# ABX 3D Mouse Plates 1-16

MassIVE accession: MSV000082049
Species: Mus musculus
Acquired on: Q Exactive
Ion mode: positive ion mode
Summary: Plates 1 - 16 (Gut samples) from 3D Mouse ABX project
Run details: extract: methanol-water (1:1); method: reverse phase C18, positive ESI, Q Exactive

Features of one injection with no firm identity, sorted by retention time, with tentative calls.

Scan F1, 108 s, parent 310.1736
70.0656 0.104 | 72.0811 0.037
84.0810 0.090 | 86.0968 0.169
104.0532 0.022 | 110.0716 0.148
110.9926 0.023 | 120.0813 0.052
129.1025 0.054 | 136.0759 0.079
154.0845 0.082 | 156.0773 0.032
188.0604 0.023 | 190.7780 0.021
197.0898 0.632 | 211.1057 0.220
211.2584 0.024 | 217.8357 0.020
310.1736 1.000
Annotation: Likely formula C13H25N3O4 ([M+Na]+, ion C13H25N3NaO4+).
Annotated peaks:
310.1736 = precursor
211.1057 = C8H16N2NaO3+ (C5H9NO lost)
197.0898 = C7H14N2NaO3+ (C6H11NO lost)
156.0773 = C6H10N3O2+ (C7H15NaO2 lost)
154.0845 = C6H13NNaO2+ (C7H12N2O2 lost)
136.0759 = C8H10NO+ (C5H15N2NaO3 lost)
120.0813 = C8H10N+ (C5H15N2NaO4 lost)
110.0716 = C5H8N3+
86.0968 = C5H12N+
84.0810 = C5H10N+
72.0811 = C4H10N+
70.0656 = C4H8N+

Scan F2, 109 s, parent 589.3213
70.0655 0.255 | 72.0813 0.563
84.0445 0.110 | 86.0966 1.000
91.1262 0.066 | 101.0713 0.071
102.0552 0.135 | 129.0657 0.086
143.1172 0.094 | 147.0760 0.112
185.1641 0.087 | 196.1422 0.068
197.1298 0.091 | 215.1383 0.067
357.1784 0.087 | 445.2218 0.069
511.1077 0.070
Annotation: Low-mass fragments fit 147.0760 C5H11N2O3+, 129.0657 C5H9N2O2+, 102.0552 C4H8NO2+, 101.0713 C4H9N2O+, 86.0966 C5H12N+, 84.0445 C4H6NO+, 72.0813 C4H10N+, 70.0655 C4H8N+. Possible markers: 86.0966 (leucine or isoleucine immonium), 70.0655 (proline immonium). Formula: undetermined. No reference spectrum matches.

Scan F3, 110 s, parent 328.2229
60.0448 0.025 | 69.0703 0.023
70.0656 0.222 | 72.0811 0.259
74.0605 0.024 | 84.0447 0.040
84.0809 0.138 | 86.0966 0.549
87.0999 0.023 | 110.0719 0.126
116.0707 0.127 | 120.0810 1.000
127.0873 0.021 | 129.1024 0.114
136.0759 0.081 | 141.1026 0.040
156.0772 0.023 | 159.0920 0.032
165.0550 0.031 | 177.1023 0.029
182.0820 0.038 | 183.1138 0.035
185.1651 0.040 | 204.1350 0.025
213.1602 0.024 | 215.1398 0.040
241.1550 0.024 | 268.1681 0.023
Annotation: [M+H]+ of C16H29N3O4; a weak lead is Leu-Val-Pro, CC(C)CC(N)C(=O)NC(C(=O)N1CCCC1C(=O)O)C(C)C or something close to it. Likely class: Carboxylic acids and derivatives.
Annotated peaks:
185.1651 = C10H21N2O+ (C6H9NO3 lost)
136.0759 = C8H10NO+ (C8H20N2O3 lost)
120.0810 = C8H10N+
116.0707 = C5H10NO2+
110.0719 = C5H8N3+
86.0966 = C5H12N+
84.0809 = C5H10N+
72.0811 = C4H10N+
70.0656 = C4H8N+
Structure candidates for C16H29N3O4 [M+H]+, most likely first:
Val-Ile-Pro, CCC(C)C(NC(=O)C(N)C(C)C)C(=O)N1CCCC1C(=O)O (0.15)
Val-Leu-Pro, CC(C)CC(NC(=O)C(N)C(C)C)C(=O)N1CCCC1C(=O)O (0.14)
Leu-Val-Pro, CC(C)CC(N)C(=O)NC(C(=O)N1CCCC1C(=O)O)C(C)C (0.08)
Ile-Val-Pro, CCC(C)C(N)C(=O)NC(C(=O)N1CCCC1C(=O)O)C(C)C (0.05)
none of these (0.58)

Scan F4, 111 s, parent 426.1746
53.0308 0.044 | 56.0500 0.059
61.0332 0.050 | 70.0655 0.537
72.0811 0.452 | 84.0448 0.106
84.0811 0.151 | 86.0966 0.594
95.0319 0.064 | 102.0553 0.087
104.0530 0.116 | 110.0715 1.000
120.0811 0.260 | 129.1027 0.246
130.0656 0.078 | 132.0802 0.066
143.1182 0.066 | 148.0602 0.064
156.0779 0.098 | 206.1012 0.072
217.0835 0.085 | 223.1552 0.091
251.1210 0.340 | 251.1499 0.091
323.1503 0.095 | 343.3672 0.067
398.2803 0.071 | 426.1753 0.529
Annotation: Likely formula C19H25N5O5 ([M+Na]+, ion C19H25N5NaO5+). Likely class: Polypeptides. A better scan would help confirm this.
Annotated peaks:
426.1753 = precursor
323.1503 = C18H19N4O2+ (CH6NNaO3 lost)
251.1499 = C12H19N4O2+ (C7H6NNaO3 lost)
217.0835 = C11H14NaO3+
206.1012 = C7H13N5NaO+
143.1182 = C7H15N2O+
132.0802 = C9H10N+
130.0656 = C9H8N+
120.0811 = C8H10N+
110.0715 = C5H8N3+
102.0553 = C4H8NO2+
86.0966 = C5H12N+
84.0811 = C5H10N+
84.0448 = C4H6NO+
72.0811 = C4H10N+
70.0655 = C4H8N+
56.0500 = C3H6N+
Structure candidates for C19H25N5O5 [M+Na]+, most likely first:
CC(N)C(=O)NC(C)C(=O)NC(Cc1c[nH]c2ccccc12)C(=O)NCC(=O)O (in silico) (0.17)
none of these (0.83)

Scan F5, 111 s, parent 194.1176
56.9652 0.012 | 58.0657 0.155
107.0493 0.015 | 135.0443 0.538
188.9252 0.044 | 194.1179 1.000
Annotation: [M]+ of C11H16NO2; best candidate, uncertain: (4-carboxyphenyl)methyl-trimethylazanium, C[N+](C)(C)Cc1ccc(C(=O)O)cc1.
Annotated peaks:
194.1179 = precursor
135.0443 = C8H7O2+ (C3H9N lost)
58.0657 = C3H8N+ (C8H8O2 lost)
Structure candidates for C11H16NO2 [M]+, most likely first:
(4-carboxyphenyl)methyl-trimethylazanium, C[N+](C)(C)Cc1ccc(C(=O)O)cc1 (0.58)
(3-carboxyphenyl)methyl-trimethylazanium, C[N+](C)(C)Cc1cccc(C(=O)O)c1 (0.06)
none of these (0.36)

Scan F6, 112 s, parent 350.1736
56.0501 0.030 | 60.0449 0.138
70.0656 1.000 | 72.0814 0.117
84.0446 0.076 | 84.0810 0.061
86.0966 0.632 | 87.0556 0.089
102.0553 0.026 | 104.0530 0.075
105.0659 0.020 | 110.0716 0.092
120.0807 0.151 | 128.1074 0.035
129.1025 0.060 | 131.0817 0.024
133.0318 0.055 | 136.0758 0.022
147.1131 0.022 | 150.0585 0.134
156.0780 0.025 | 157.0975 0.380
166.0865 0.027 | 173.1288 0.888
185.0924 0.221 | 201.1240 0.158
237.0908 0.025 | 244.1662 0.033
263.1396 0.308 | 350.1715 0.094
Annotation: Likely formula C14H27N3O5S ([M+H]+, ion C14H28N3O5S+). Likely class: Carboxylic acids and derivatives.
Annotated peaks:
350.1715 = precursor
263.1396 = C14H19N2O3+ (H9NO2S lost)
201.1240 = C9H17N2O3+ (C5H11NO2S lost)
185.0924 = C8H13N2O3+ (C6H15NO2S lost)
173.1288 = C8H17N2O2+ (C6H11NO3S lost)
157.0975 = C7H13N2O2+ (C7H15NO3S lost)
150.0585 = C5H12NO2S+
133.0318 = C5H9O2S+
120.0807 = C8H10N+
110.0716 = C5H8N3+
104.0530 = C4H10NS+
87.0556 = C3H7N2O+
86.0966 = C5H12N+
84.0810 = C5H10N+
84.0446 = C4H6NO+
72.0814 = C4H10N+
70.0656 = C4H8N+
60.0449 = C2H6NO+
Structure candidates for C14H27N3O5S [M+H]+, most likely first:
Ser-Ile-Met, CCC(C)C(NC(=O)C(N)CO)C(=O)NC(CCSC)C(=O)O (0.30)
Ser-Leu-Met, CSCCC(NC(=O)C(CC(C)C)NC(=O)C(N)CO)C(=O)O (0.16)
none of these (0.54)

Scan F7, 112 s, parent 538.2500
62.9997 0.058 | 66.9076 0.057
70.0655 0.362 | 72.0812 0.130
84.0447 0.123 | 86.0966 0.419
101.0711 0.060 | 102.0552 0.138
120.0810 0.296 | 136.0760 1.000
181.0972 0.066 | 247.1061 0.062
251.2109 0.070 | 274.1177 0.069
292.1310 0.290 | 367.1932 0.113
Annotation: Likely formula C24H35N5O9 ([M+H]+, ion C24H36N5O9+). A better scan would help confirm this.
Annotated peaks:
292.1310 = C16H20O5+•
181.0972 = C9H13N2O2+
136.0760 = C8H10NO+
120.0810 = C8H10N+
102.0552 = C4H8NO2+
101.0711 = C4H9N2O+
86.0966 = C5H12N+
84.0447 = C4H6NO+
72.0812 = C4H10N+
70.0655 = C4H8N+
Structure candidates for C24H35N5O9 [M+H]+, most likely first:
CC(C)CC(NC(=O)C(CCC(=O)O)NC(=O)C(CC(N)=O)NC(=O)C(N)Cc1ccc(O)cc1)C(=O)O (in silico) (0.05)
CCC(C)C(NC(=O)C(CCC(=O)O)NC(=O)C(CC(N)=O)NC(=O)C(N)Cc1ccc(O)cc1)C(=O)O (in silico) (0.05)
none of these (0.90)

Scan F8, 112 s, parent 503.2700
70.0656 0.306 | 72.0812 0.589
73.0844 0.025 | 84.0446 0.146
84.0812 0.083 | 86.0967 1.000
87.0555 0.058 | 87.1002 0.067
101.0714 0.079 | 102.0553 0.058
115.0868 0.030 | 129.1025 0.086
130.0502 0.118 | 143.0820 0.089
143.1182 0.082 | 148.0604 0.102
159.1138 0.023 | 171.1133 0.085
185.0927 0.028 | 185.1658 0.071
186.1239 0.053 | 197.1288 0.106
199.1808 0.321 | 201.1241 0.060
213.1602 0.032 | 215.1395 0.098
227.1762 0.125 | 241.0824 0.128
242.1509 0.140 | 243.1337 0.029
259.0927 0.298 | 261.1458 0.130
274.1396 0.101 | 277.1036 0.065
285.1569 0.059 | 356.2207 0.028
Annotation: Ion formula probably C22H39N4O9+.
Annotated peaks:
285.1569 = C12H21N4O4+
277.1036 = C10H17N2O7+
274.1396 = C11H20N3O5+
261.1458 = C11H21N2O5+
259.0927 = C10H15N2O6+
242.1509 = C11H20N3O3+
241.0824 = C10H13N2O5+
227.1762 = C12H23N2O2+
215.1395 = C10H19N2O3+
201.1241 = C9H17N2O3+
199.1808 = C11H23N2O+
197.1288 = C10H17N2O2+
186.1239 = C8H16N3O2+
185.1658 = C10H21N2O+
171.1133 = C8H15N2O2+
148.0604 = C5H10NO4+
143.1182 = C7H15N2O+
143.0820 = C6H11N2O2+
130.0502 = C5H8NO3+
102.0553 = C4H8NO2+
101.0714 = C4H9N2O+
87.0555 = C3H7N2O+
86.0967 = C5H12N+
84.0812 = C5H10N+
84.0446 = C4H6NO+
72.0812 = C4H10N+
70.0656 = C4H8N+
Structure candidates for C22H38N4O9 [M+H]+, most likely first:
CC(C)CC(N)C(=O)NC(CC(C)C)C(=O)NC(CCC(=O)O)C(=O)NC(CCC(=O)O)C(=O)O (in silico) (0.14)
none of these (0.86)
